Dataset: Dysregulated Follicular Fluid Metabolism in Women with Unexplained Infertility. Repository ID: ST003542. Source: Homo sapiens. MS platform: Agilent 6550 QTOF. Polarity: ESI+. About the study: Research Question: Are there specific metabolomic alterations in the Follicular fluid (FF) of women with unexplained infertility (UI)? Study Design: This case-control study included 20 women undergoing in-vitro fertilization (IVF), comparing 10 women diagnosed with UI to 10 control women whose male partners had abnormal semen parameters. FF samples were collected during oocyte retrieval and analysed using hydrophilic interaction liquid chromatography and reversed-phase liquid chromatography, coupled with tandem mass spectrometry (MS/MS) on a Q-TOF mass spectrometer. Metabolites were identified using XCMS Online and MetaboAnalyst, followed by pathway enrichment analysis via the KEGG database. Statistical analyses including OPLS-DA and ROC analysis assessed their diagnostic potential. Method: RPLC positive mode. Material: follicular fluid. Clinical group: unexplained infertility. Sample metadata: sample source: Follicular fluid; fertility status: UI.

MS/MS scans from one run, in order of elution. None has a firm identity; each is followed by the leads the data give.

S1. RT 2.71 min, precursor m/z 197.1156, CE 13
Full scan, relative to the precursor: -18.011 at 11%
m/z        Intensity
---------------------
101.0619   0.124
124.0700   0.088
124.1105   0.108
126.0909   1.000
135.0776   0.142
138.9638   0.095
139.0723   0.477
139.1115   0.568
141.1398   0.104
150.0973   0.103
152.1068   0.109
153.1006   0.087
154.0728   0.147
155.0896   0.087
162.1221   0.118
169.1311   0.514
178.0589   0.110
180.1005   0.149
Fragments with one fitting formula: 152.1068 C9H14NO+, 139.1115 C9H15O+, 126.0909 C7H12NO+. No confident formula. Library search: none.

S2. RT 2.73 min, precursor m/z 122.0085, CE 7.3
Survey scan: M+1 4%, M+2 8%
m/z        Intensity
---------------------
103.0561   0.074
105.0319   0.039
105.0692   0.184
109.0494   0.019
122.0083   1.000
Ion formula probably C3H8NS2+.

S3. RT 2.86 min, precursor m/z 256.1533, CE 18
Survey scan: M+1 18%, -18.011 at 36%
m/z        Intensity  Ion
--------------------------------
104.1057   0.168      C5H14NO+ loss of C8H8O3
110.0651   0.113
111.0805   0.118      C7H11O+ loss of C6H11NO3
113.0577   0.201
124.0766   0.281
125.0833   0.158
126.0907   1.000      C7H12NO+ loss of C6H10O3
137.0574   0.149
138.9634   0.172
139.0755   0.144      C8H11O2+ loss of C5H11NO2
140.9591   0.115
152.1079   0.128
156.1005   0.123      C8H14NO2+ loss of C5H8O2
179.9874   0.121
206.1164   0.137      C12H16NO2+ loss of CH6O2
224.1290   0.369
238.1421   0.854      C13H20NO3+ loss of H2O
256.1525   0.316      C13H22NO4+ (precursor)
Ion formula probably C13H22NO4+. Estimated probability 0.82.

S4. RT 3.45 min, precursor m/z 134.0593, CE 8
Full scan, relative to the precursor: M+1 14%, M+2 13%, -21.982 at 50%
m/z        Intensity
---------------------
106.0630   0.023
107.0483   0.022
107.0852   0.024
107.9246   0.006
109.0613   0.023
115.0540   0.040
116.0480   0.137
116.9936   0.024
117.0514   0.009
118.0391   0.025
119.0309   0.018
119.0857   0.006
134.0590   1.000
Likely formula C8H7NO ([M+H]+, ion C8H8NO+).

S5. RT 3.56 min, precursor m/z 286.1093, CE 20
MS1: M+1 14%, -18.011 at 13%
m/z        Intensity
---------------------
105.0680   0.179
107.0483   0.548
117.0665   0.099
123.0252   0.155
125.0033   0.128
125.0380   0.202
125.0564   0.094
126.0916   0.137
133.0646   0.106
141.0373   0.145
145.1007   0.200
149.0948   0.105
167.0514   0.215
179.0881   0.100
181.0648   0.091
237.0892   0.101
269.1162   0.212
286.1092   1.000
Fragments with one fitting formula: 145.1007 C11H13+. No confident formula. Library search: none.

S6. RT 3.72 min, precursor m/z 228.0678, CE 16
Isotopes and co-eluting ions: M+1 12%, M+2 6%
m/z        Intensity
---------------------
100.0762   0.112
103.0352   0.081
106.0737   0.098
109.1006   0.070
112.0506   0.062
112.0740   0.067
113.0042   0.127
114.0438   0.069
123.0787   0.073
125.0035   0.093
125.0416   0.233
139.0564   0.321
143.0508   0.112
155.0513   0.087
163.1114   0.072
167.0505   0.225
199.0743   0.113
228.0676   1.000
Fragments with one fitting formula: 109.1006 C8H13+. No confident formula. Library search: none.

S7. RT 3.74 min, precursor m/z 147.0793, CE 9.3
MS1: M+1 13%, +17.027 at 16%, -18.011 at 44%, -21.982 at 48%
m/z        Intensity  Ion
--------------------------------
100.1119   0.041
103.0533   0.043      C8H7+ loss of C2H4O
105.0697   0.046      C8H9+ loss of C2H2O
107.0482   0.143      C7H7O+ loss of C3H4
117.0552   0.072
118.0616   0.128
119.0691   0.092
119.0838   0.052      C9H11+ loss of CO
120.0797   0.031
127.0519   0.032
128.0469   0.031
128.0581   0.047
129.0691   0.853      C10H9+ loss of H2O
129.9897   0.064
130.0245   0.030
130.0721   0.083
131.0588   0.042
147.0800   1.000      C10H11O+ (precursor)
Likely formula C10H10O ([M+H]+, ion C10H11O+). Estimated probability 0.82.
Structure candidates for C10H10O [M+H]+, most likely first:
  3-(4-Methylphenyl)-2-propenal, Cc1ccc(C=CC=O)cc1 (0.11)
  1-Tetralone, O=C1CCCc2ccccc21 (0.04)
  4-Phenyl-3-buten-2-one, CC(=O)C=Cc1ccccc1 (0.03)
  other (0.82)

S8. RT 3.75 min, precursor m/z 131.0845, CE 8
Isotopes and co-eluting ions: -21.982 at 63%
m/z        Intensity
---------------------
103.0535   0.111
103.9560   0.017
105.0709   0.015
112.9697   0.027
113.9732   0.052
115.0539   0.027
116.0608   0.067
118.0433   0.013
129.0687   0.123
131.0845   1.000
Ion formula probably C10H11+.

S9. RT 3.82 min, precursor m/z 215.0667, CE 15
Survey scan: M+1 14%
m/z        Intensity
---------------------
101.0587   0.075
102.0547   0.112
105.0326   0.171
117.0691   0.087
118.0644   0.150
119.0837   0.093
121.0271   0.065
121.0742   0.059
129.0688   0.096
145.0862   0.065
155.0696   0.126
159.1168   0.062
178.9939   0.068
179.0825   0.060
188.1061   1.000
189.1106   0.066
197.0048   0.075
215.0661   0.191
Ion formula C11H12NaO3+; adduct and structure open. Another ion of the same compound would help confirm this.

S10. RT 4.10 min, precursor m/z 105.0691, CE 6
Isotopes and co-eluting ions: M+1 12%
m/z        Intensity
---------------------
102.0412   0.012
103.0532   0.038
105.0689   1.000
Ion formula C8H9+; adduct and structure open. Possibly formed in the source.

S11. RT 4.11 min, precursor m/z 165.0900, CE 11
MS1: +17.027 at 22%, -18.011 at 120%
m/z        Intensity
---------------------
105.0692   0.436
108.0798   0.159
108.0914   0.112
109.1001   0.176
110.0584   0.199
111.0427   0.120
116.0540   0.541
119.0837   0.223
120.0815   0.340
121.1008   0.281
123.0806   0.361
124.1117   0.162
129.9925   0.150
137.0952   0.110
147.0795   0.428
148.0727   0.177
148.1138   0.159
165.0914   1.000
Mass differences fit H2O to 147.0795, C2H2O to 123.0806, CO2 to 121.1008, C2H4O2 to 105.0692. Fragments with one fitting formula: 137.0952 C9H13O+, 121.1008 C9H13+, 109.1001 C8H13+, 108.0798 C7H10N+, 105.0692 C8H9+. No confident formula. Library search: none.

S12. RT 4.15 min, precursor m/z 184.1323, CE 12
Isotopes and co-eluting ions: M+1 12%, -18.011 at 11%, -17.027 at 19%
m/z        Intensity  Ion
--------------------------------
107.0840   0.026
123.0792   0.027
123.1026   0.051
124.0755   0.035
124.1110   0.373      C8H14N+ loss of C2H4O2
125.1159   0.080
126.0907   1.000      C7H12NO+ loss of C3H6O
127.0219   0.093
127.0945   0.102
128.0233   0.026
166.1208   0.081      C10H16NO+ loss of H2O
167.1238   0.030
184.1318   0.809      C10H18NO2+ (precursor)
Likely formula C10H17NO2 ([M+H]+, ion C10H18NO2+). Estimated probability 0.73.

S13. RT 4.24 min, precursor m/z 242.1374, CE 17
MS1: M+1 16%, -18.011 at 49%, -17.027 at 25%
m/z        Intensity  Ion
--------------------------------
111.0429   0.500      C6H7O2+ loss of C6H13NO2
112.0747   0.848      C6H10NO+ loss of C6H10O3
113.0589   0.883      C6H9O2+ loss of C6H11NO2
124.0745   0.657      C7H10NO+ loss of C5H10O3
124.1114   0.360      C8H14N+ loss of C4H6O4
126.0529   0.359
126.0902   0.686      C7H12NO+ loss of C5H8O3
129.0772   0.715
135.0426   0.612
138.0882   0.476
155.0861   0.324
156.0996   0.781
164.1052   0.792      C10H14NO+ loss of C2H6O3
165.0900   0.296      C10H13O2+ loss of C2H7NO2
166.0851   0.681      C9H12NO2+ loss of C3H8O2
170.1187   0.316
224.1254   1.000
242.1381   0.681      C12H20NO4+ (precursor)
Ion formula probably C12H20NO4+. Estimated probability 0.88.

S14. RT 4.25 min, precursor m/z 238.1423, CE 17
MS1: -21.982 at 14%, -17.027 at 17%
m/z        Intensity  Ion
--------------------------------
113.0608   0.087
119.0480   0.103      C8H7O+ loss of C5H13NO2
123.0786   0.101
126.0902   0.651      C7H12NO+ loss of C6H8O2
133.0638   0.115      C9H9O+ loss of C4H11NO2
133.0849   0.111
136.0775   0.079
137.0589   0.106      C8H9O2+ loss of C5H11NO
151.0751   0.360      C9H11O2+ loss of C4H9NO
164.1050   0.104
169.0888   0.108
178.0850   0.189      C10H12NO2+ loss of C3H8O
178.1205   0.130
180.0991   0.097
192.1013   0.207      C11H14NO2+ loss of C2H6O
220.1317   0.110      C13H18NO2+ loss of H2O
222.0877   0.088
238.1427   1.000      C13H20NO3+ (precursor)
Likely formula C13H19NO3 ([M+H]+, ion C13H20NO3+). Estimated probability 0.84.

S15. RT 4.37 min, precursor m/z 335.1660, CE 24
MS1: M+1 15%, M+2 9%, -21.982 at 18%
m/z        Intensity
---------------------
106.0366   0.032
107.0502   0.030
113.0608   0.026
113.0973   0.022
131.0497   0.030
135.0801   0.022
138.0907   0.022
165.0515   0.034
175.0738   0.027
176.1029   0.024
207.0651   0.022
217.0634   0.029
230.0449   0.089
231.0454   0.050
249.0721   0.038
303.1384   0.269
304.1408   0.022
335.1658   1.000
Mass differences fit CH4O to 303.1384. Fragments with one fitting formula: 135.0801 C9H11O+. No confident formula. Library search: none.

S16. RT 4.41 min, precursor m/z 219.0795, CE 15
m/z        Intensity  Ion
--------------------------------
107.0473   0.030
117.0688   0.038
125.0961   0.036
131.0832   0.056
133.1004   0.034
135.0773   0.050
161.1295   0.059
163.1099   0.029
173.0950   0.032
177.1240   0.031
189.0702   0.100
190.0754   0.160
191.0837   1.000      C15H11+ loss of CO
192.0888   0.165
200.0674   0.032
201.0648   0.039
204.0933   0.032
219.0796   0.609      C16H11O+ (precursor)
Ion formula probably C16H11O+. Estimated probability 0.89.

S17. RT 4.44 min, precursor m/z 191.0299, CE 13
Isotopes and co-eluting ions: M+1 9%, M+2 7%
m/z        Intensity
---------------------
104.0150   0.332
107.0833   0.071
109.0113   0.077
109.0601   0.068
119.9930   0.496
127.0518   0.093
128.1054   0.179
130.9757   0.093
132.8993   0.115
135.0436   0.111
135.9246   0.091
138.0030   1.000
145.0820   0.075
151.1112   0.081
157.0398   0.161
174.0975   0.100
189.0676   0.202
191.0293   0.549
No confident formula. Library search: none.

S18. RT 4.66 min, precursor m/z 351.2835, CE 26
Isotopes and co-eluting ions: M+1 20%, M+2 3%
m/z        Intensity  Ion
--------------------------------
105.0319   0.034
105.0677   0.027
110.0587   0.075      C6H8NO+
114.0904   0.302      C6H12NO+
124.1158   0.027
132.9718   0.044
133.0619   0.030
142.1213   0.192      C8H16NO+
160.0918   0.034
160.1321   1.000      C8H18NO2+ loss of C9H21NO3
161.1377   0.027
187.0311   0.027
189.0992   0.048
200.1617   0.026
218.1739   0.719      C11H24NO3+ loss of C6H15NO2
219.1774   0.071
277.0747   0.025
321.1623   0.029
[M+H]+ of C17H38N2O5; best candidate, uncertain: CC(O)COC(C)CN(CCN(CC(C)O)CC(C)O)CC(C)O. Estimated probability 0.58.
Structure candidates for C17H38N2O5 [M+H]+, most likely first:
  CC(O)COC(C)CN(CCN(CC(C)O)CC(C)O)CC(C)O (0.58)
  other (0.42)

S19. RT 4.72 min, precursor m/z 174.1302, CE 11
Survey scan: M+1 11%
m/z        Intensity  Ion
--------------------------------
109.0600   0.016
114.0141   0.015
116.9947   0.045
118.0676   0.358      C5H12NS+ loss of C4H8
119.0853   0.047
122.0086   0.051
127.1256   0.014
129.0690   0.020
131.0831   0.026
132.0820   0.091
133.1000   0.017
134.0584   0.027
142.0744   0.033
146.0572   0.014
149.0225   0.017
157.1003   0.013
172.0766   0.013
174.1307   1.000      C9H20NS+ (precursor)
Ion formula probably C9H20NS+. Estimated probability 0.62.

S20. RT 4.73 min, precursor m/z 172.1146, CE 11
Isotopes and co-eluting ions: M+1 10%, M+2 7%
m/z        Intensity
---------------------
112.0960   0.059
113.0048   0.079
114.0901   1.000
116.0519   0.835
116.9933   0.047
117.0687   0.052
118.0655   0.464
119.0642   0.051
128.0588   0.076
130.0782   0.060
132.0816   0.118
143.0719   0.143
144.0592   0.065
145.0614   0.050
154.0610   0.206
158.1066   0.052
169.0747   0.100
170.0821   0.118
Ion formula probably C9H18NS+.

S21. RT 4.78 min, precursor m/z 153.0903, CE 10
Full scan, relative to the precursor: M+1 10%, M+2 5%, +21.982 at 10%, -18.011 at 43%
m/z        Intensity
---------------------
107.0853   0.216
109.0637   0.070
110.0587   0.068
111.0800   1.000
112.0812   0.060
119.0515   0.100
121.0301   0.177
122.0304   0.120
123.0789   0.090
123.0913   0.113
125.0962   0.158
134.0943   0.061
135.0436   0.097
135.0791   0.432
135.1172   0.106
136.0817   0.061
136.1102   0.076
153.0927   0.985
Mass differences fit H2O to 135.0791, CO to 125.0962, C2H2O to 111.0800, CH2O2 to 107.0853. Tentative formulas, best first: C9H13O2+ (score 0.90, explains 41%). Under C9H13O2+: main product ions: 135.0791 C9H11O+, 125.0962 C8H13O+, 123.0789 C8H11O+, 111.0800 C7H11O+, 109.0637 C7H9O+, 107.0853 C8H11+. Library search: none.

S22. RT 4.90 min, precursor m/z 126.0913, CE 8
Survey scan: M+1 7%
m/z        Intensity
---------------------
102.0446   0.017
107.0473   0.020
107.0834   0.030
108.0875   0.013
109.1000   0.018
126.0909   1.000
Ion formula C7H12NO+; adduct and structure open. This scan alone may not settle the call.

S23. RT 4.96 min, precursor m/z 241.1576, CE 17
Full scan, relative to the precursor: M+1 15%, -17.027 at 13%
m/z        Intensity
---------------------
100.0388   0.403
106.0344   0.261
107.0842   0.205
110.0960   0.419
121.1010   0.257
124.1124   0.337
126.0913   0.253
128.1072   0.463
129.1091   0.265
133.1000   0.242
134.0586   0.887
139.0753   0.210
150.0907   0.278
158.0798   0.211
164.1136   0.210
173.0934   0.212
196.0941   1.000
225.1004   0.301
Fragments with one fitting formula: 133.1000 C10H13+, 121.1010 C9H13+, 107.0842 C8H11+. No confident formula. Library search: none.

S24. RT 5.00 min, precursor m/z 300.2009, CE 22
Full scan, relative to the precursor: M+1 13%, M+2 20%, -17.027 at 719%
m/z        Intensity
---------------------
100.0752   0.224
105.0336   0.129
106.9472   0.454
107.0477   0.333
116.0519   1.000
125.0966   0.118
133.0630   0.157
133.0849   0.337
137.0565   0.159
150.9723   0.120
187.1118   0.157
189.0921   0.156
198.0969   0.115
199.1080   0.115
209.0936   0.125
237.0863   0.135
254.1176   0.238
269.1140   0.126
Ion formula C12H30NO7+; adduct and structure open. This scan alone may not settle the call. Some main peaks are unassigned, so the spectrum may be mixed.

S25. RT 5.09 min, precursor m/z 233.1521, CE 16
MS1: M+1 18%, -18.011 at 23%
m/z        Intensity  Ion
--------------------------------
105.0683   0.424      C8H9+ loss of C7H12O2
107.0856   0.354      C8H11+ loss of C7H10O2
116.9939   0.296
117.0691   0.380      C9H9+ loss of C6H12O2
119.0849   0.290      C9H11+ loss of C6H10O2
123.0787   0.512
131.0844   1.000      C10H11+ loss of C5H10O2
133.1001   0.372      C10H13+ loss of C5H8O2
145.0995   0.361      C11H13+ loss of C4H8O2
149.0954   0.370      C10H13O+ loss of C5H8O
155.0847   0.292      C12H11+ loss of C3H10O2
171.1145   0.260
173.1310   0.421      C13H17+ loss of C2H4O2
187.1474   0.603      C14H19+ loss of CH2O2
203.1402   0.518
215.1413   0.590      C15H19O+ loss of H2O
217.0999   0.288
233.1530   0.839      C15H21O2+ (precursor)
Likely formula C15H20O2 ([M+H]+, ion C15H21O2+). Estimated probability 0.81.
Structure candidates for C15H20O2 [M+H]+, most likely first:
  Isovelleral, CC1(C)CC2C=C(C=O)C3(C=O)CC3(C)C2C1 (0.16)
  other (0.84)
